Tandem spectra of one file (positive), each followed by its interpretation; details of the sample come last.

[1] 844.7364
827.741 [100]
549.525 [94] C36H69O3+
571.493 [32] C34H67O6+
573.507 [22] C34H69O6+
599.524 [22] C36H71O6+
547.489 [19]
809.733 [17]
545.490 [16]
575.509 [12]
601.552 [7]
261.198 [5]
521.473 [4]
603.557 [3]
577.520 [3]
243.185 [3]
ID: The ion is C53H98NO6+. Class: Glycerolipids. A better scan would help confirm this. RT 26.9 min.

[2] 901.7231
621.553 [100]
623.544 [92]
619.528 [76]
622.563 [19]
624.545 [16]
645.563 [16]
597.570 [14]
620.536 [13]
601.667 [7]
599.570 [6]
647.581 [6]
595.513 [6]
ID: The ion is C57H98NaO6+. A better scan would help confirm this. RT 27.0 min.

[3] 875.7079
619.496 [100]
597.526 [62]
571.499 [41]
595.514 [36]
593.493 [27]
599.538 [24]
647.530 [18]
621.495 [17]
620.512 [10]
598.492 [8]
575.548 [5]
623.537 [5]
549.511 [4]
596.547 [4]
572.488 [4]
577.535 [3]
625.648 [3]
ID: The ion is C55H96NaO6+. A better scan would help confirm this. RT 27.0 min.

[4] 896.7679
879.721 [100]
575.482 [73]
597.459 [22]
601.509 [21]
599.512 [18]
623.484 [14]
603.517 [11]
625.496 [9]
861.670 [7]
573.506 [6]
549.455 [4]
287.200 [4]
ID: The ion is C57H102NO6+. Much of the strong signal is not assigned to this ion. RT 27.1 min.

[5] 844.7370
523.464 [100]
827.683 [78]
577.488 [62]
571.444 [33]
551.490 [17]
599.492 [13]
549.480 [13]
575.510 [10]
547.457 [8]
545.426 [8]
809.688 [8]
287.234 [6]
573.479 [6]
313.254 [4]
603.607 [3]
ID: Best ion formula, uncertain: C53H98NO6+. RT 27.1 min.

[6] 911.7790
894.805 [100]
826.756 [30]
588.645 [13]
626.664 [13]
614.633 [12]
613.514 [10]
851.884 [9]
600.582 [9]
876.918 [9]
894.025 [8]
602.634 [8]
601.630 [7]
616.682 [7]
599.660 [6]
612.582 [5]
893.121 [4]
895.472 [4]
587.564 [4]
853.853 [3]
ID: The ion is C57H103N2O6+. This ion alone may not settle the call. RT 27.1 min.

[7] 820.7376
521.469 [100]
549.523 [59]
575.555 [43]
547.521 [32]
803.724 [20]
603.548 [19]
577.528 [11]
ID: Best ion formula, uncertain: C51H98NO6+. RT 27.1 min.

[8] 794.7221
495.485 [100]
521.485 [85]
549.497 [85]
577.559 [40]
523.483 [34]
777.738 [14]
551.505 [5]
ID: Best ion formula, uncertain: C49H96NO6+. RT 27.1 min.

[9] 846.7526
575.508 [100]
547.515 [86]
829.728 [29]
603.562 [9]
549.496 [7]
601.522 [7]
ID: Best ion formula, uncertain: C53H100NO6+. A better scan would help confirm this. RT 27.1 min.

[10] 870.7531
549.515 [100]
853.749 [89] C55H99NO5+•
597.509 [24] C36H69O6+
575.528 [18] C37H69NO3+•
577.562 [18]
603.572 [13] C40H75O3+
571.501 [12]
551.540 [12] C36H71O3+
599.536 [12]
573.464 [8]
625.526 [7]
835.743 [6]
287.186 [6] C15H27O5+
601.551 [6]
313.221 [4]
ID: Best ion formula, uncertain: C55H100NO6+. RT 27.2 min.

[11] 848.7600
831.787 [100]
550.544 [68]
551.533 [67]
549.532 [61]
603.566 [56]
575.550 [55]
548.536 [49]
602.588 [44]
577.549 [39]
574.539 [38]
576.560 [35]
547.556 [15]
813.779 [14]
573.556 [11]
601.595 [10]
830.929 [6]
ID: The ion is C53H100NO6+. What was isolated is the M+2 isotope of that ion. RT 27.2 min.

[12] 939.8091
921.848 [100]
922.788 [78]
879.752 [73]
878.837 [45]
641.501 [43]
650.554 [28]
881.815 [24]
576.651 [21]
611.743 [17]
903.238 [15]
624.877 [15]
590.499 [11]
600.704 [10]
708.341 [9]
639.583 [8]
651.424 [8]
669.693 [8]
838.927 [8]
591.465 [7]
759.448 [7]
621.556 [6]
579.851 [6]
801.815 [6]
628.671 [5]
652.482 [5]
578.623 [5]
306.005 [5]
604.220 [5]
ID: Best ion formula, uncertain: C59H107N2O6+. This ion alone may not settle the call. RT 27.3 min.

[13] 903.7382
623.573 [100] C41H76NaO2+
621.577 [67] C38H78NaO4+
601.589 [10]
624.571 [7]
622.656 [6]
885.855 [6]
599.653 [5]
625.614 [4]
ID: Best ion formula, uncertain: C57H100NaO6+. RT 27.3 min.

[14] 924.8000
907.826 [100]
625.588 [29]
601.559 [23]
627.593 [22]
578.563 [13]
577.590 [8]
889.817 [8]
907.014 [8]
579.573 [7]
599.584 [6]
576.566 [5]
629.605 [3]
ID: Best ion formula, uncertain: C59H106NO6+. Much of the strong signal is not assigned to this ion. RT 27.4 min.

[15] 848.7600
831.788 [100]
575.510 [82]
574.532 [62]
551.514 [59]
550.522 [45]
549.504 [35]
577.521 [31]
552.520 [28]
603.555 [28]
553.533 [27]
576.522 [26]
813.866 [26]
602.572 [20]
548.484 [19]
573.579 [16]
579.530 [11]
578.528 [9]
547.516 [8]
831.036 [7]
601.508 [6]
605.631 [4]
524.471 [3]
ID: Best ion formula, uncertain: C53H100NO6+. What was isolated is the M+2 isotope of that ion. RT 27.4 min.

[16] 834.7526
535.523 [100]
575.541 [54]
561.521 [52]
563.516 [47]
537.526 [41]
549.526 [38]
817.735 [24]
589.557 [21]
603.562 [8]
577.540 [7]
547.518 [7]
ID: The ion is C52H100NO6+. A better scan would help confirm this. RT 27.4 min.

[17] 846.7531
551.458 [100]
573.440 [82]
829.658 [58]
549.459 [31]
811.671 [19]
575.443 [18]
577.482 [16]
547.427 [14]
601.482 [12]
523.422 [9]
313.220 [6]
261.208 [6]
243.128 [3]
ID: The ion is C53H100NO6+. A better scan would help confirm this. Much of the strong signal is not assigned to this ion. RT 27.5 min.

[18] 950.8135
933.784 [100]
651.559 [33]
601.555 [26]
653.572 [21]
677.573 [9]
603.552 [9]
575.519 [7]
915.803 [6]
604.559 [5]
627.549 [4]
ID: Best ion formula, uncertain: C61H108NO6+. RT 27.5 min.

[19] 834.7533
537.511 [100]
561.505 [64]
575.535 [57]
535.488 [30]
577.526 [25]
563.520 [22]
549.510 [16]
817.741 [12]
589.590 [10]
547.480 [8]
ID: Best ion formula, uncertain: C52H100NO6+. RT 27.5 min.

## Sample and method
Species: Homo sapiens
Instrument: LTQ Velos ETD
Sample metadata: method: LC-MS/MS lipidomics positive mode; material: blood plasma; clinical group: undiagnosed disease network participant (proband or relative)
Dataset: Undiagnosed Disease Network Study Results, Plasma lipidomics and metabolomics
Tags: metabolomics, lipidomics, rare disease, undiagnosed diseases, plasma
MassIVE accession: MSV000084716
